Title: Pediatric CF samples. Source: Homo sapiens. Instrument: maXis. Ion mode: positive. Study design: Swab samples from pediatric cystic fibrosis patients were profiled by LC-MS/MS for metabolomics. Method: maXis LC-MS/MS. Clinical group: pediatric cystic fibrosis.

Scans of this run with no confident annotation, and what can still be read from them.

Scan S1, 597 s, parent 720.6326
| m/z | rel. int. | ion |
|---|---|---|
| 99.079 | 49 | C6H11O+ |
| 117.091 | 69 | C6H13O2+ |
| 133.083 | 47 |  |
| 196.094 | 48 |  |
| 215.166 | 51 |  |
| 227.130 | 69 |  |
| 227.201 | 44 |  |
| 233.180 | 51 |  |
| 234.925 | 46 |  |
| 281.313 | 45 |  |
| 283.261 | 999 | C18H35O2+ |
| 284.267 | 198 |  |
| 337.097 | 79 |  |
| 351.235 | 59 |  |
| 353.219 | 44 |  |
| 365.134 | 44 |  |
| 389.245 | 58 |  |
| 599.439 | 52 |  |
| 602.404 | 53 |  |
| 717.618 | 52 |  |
| 718.537 | 73 |  |
| 720.635 | 133 | C41H86NO8+ precursor |
Tentatively CCCCCCCCCCCCCCCC(=O)OCCOCCOCCOCCOCCOCCOCCCCCCCCCCCCC or a related isomer (C41H82O8, [M+NH4]+). This scan alone may not settle the call.
Possible structures for C41H82O8 [M+NH4]+ (probability): CCCCCCCCCCCCCCCC(=O)OCCOCCOCCOCCOCCOCCOCCCCCCCCCCCCC: 0.54 | not listed: 0.46

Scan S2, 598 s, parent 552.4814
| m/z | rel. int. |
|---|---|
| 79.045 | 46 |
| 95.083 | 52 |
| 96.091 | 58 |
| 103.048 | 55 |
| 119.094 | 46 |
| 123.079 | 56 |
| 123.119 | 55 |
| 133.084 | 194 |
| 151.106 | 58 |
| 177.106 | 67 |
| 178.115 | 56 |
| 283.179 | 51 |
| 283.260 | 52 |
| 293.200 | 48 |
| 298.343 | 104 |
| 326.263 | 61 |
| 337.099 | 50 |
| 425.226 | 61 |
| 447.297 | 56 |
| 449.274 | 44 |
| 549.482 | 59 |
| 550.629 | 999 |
Best ion formula, uncertain: C30H66NO7+. This spectrum alone may not be enough to confirm it. Some main peaks are unassigned, so the spectrum may be mixed.

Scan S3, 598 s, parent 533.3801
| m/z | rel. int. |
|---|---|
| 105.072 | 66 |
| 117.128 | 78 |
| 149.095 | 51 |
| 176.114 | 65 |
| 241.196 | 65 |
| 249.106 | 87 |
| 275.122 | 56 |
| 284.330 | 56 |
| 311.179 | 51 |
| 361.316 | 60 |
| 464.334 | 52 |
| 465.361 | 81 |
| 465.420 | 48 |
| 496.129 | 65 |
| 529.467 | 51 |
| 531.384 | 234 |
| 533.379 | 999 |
Best ion formula, uncertain: C30H54NaO6+. This ion alone may not settle the call.
